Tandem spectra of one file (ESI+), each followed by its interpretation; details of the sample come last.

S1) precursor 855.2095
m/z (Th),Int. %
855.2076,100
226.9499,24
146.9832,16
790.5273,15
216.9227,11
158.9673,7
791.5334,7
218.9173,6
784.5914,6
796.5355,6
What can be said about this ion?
Best ion formula, uncertain: C42H40NaO18+. This scan alone may not settle the call. Eluted at 9.4 min.

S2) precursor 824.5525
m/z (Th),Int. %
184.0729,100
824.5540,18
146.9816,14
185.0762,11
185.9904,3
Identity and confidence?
A weak lead: PC 36:2, C44H84NO8P, [M+K]+. Another ion of the same compound would help confirm this. Eluted at 8.9 min.

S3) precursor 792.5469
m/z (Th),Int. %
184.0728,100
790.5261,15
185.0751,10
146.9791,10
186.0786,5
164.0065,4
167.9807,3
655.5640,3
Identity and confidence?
Best ion formula, uncertain: C45H79NO8P+. Eluted at 8.6 min.

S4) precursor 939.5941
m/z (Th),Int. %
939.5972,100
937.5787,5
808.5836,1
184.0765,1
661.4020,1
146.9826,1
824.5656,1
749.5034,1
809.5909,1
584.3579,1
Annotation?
Best ion formula, uncertain: C49H89NaO13P+. This scan alone may not settle the call. Eluted at 8.6 min.

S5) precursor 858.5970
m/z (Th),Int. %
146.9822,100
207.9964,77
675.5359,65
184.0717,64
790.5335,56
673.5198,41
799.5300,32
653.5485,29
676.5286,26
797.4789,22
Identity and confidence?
Main product ions: 675.5359 C45H71O4+, 146.9822 C2H5NaO4P+. Ion C48H86NNaO8P+, likely [M+Na]+ of C48H86NO8P; structure open. Eluted at 8.4 min.

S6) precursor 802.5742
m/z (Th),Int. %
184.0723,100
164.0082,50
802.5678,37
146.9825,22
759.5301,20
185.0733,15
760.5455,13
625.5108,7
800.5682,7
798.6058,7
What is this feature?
Assigned ions: 759.5301 C45H76O7P+, 184.0723 C5H15NO4P+. Best ion formula, uncertain: C47H81NO7P+. Eluted at 8.5 min.

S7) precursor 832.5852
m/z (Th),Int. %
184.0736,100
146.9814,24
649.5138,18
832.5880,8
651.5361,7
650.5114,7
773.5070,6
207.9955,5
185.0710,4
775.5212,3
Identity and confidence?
Fragments: 773.5070 C43H75NaO8P+, 651.5361 C43H71O4+, 146.9814 C2H5NaO4P+. Best ion formula, uncertain: C46H84NNaO8P+. Eluted at 8.4 min.

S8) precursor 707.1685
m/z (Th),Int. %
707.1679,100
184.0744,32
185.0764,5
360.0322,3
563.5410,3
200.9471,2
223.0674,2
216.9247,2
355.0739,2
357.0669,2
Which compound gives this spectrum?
Reads as siloxane background ion. This scan alone may not settle the call. Eluted at 8.6 min.

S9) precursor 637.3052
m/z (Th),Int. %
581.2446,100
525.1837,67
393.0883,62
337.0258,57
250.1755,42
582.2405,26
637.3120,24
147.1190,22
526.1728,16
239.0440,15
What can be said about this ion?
Losses from the precursor: C4H8 to 581.2446. Eluted at 7.6 min.

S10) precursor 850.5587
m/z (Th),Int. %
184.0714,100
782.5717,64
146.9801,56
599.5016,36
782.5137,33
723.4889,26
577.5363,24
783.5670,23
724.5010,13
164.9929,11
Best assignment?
Best ion formula, uncertain: C47H81NO10P+. This scan alone may not settle the call. Eluted at 7.9 min.

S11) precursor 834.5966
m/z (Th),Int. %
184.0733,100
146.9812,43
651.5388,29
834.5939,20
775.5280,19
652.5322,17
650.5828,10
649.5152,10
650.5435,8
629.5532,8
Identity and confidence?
Likely the lipid PC 40:6 (C48H84NO8P, [M+H]+). This scan alone may not settle the call. Eluted at 8.9 min.

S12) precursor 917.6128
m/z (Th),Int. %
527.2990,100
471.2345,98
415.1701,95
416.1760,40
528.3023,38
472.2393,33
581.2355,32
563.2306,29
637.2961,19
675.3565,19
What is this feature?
Tentatively CC(C)(C)c1cc(CCC(=O)OCC(CO)(COC(=O)CCc2cc(C(C)(C)C)c(O)c(C(C)(C)C)c2)COC(=O)CCc2cc(C(C)(C)C)c(O)c(C(C)(C)C)c2)cc(C(C)(C)C)c1O (C56H84O10, [M+H]+). This scan alone may not settle the call. Eluted at 8.7 min.
Possible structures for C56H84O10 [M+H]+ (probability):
- CC(C)(C)c1cc(CCC(=O)OCC(CO)(COC(=O)CCc2cc(C(C)(C)C)c(O)c(C(C)(C)C)c2)COC(=O)CCc2cc(C(C)(C)C)c(O)c(C(C)(C)C)c2)cc(C(C)(C)C)c1O (0.68)
- not listed (0.32)

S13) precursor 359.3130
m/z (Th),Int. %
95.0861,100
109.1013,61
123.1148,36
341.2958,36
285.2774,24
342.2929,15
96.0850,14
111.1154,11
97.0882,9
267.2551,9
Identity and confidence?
Likely the lipid MG 18:0 (C21H42O4, [M+H]+). This scan alone may not settle the call. Eluted at 7.7 min.

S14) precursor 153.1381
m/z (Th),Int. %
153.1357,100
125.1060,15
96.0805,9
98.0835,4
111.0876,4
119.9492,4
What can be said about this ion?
Losses from the precursor: C2H4 to 125.1060. Small ions: 96.0805 C6H10N+. Eluted at 8.7 min.

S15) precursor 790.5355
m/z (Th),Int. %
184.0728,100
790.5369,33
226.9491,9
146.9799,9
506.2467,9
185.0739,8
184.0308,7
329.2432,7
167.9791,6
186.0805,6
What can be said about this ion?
Ion formula C45H77NO8P+; adduct and structure open. Likely class: Glycerophospholipids. This scan alone may not settle the call. Eluted at 9.3 min.

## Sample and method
Source given for the study: animalia
Instrument: maXis
Preparation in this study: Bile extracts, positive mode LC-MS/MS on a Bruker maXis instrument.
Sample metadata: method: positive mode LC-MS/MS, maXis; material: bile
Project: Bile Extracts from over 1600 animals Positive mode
Tags: Bile Acids, Animals, Bile Salts
